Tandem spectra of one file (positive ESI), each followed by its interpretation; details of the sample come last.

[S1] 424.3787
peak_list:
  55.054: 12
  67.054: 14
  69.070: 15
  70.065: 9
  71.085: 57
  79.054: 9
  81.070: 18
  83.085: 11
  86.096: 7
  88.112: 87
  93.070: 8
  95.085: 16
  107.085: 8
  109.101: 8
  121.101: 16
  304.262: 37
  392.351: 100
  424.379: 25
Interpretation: Best ion formula, uncertain: C26H50NO3+. Eluted at 8.7 min.
Fragment ions: m/z 424.379 C26H50NO3+ (precursor); m/z 392.351 C25H46NO2+; m/z 121.101 C9H13+; m/z 109.101 C8H13+; m/z 107.085 C8H11+; m/z 95.085 C7H11+; m/z 93.070 C7H9+; m/z 88.112 C5H14N+; m/z 86.096 C5H12N+; m/z 83.085 C6H11+; m/z 81.070 C6H9+; m/z 79.054 C6H7+; m/z 71.085 C5H11+; m/z 70.065 C4H8N+; m/z 69.070 C5H9+; m/z 67.054 C5H7+; m/z 55.054 C4H7+

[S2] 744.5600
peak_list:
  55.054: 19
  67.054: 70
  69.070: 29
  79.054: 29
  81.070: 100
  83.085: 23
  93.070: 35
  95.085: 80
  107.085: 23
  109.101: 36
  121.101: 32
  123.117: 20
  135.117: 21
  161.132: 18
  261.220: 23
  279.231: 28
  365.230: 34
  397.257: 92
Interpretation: Best ion formula, uncertain: C41H79NO8P+. Class: Glycerophospholipids. Eluted at 8.9 min.
Fragment ions: m/z 279.231 C18H31O2+; m/z 261.220 C18H29O+; m/z 161.132 C12H17+; m/z 135.117 C10H15+; m/z 123.117 C9H15+; m/z 121.101 C9H13+; m/z 109.101 C8H13+; m/z 107.085 C8H11+; m/z 95.085 C7H11+; m/z 93.070 C7H9+; m/z 83.085 C6H11+; m/z 81.070 C6H9+; m/z 79.054 C6H7+; m/z 69.070 C5H9+; m/z 67.054 C5H7+; m/z 55.054 C4H7+

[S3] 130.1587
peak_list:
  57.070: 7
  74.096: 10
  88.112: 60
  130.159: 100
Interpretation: Composition C8H20N+; not identified further. Class: Organonitrogen compounds. This scan alone may not settle the call. Eluted at 9.0 min.
Fragment ions: m/z 130.159 C8H20N+ (precursor); m/z 88.112 C5H14N+; m/z 74.096 C4H12N+; m/z 57.070 C4H9+

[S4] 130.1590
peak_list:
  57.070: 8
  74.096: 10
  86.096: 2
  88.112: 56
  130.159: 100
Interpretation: Composition C8H20N+; not identified further. Class: Organonitrogen compounds. This scan alone may not settle the call. Eluted at 9.8 min.
Fragment ions: m/z 130.159 C8H20N+ (precursor); m/z 88.112 C5H14N+; m/z 74.096 C4H12N+; m/z 57.070 C4H9+

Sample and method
Organism or sample type: Mus musculus
MS platform: Q Exactive
Study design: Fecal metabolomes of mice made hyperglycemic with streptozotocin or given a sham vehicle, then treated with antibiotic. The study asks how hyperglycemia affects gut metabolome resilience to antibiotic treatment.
Material: feces
Strain: C57BL/6J
Method: Q Exactive
Project: Hyperglycemic Gut Antibiotic Resilience
Keywords: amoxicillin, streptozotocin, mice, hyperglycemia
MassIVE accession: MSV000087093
